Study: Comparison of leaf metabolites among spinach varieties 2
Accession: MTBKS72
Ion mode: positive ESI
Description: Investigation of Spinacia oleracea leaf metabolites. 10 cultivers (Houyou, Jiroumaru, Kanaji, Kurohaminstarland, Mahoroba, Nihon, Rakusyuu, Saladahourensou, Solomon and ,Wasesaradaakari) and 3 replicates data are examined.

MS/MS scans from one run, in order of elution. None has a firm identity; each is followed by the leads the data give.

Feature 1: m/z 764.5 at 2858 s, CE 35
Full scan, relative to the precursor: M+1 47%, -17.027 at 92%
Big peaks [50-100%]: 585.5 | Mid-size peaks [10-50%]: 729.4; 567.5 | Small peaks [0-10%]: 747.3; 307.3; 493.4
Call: Ion formula probably C43H75NO8P+. The call may need more than this one scan.

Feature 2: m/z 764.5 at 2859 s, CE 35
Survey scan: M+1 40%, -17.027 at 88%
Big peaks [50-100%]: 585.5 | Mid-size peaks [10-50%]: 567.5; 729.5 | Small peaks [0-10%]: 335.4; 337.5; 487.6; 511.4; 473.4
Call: Ion formula probably C43H75NO8P+. The call may need more than this one scan.

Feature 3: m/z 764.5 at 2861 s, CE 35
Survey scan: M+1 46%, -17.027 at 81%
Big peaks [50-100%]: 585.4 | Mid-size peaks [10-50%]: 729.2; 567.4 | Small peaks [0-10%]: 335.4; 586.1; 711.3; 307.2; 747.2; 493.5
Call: Tentatively the lipid PE 38:6 (C43H74NO8P, [M+H]+). The call may need more than this one scan.

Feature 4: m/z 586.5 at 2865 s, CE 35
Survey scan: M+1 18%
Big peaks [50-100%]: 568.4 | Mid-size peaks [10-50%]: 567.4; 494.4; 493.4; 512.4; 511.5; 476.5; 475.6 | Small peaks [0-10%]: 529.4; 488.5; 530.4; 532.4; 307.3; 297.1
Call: Ion formula probably C29H64NO10+. The call may need more than this one scan.

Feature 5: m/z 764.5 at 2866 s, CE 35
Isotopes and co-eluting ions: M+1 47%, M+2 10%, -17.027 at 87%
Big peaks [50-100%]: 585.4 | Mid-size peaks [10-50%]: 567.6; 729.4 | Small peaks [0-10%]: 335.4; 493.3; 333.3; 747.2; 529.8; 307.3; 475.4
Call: Ion formula probably C43H75NO8P+. The call may need more than this one scan.

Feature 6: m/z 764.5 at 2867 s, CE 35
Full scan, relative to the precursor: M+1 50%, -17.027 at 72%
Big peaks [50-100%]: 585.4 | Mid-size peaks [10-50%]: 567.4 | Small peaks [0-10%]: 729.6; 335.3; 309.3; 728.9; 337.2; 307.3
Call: Ion formula probably C43H75NO8P+. The call may need more than this one scan.

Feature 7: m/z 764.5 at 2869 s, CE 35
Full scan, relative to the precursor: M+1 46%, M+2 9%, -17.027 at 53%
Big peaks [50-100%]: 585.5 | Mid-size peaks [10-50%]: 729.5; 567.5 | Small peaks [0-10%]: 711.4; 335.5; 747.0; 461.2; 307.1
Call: Ion formula probably C43H75NO8P+. The call may need more than this one scan.

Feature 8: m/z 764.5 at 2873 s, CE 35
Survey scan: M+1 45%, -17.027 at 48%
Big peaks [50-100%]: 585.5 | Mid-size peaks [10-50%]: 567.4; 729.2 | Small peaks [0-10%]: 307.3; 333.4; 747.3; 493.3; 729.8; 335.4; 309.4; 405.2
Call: Ion formula probably C43H75NO8P+. The call may need more than this one scan.
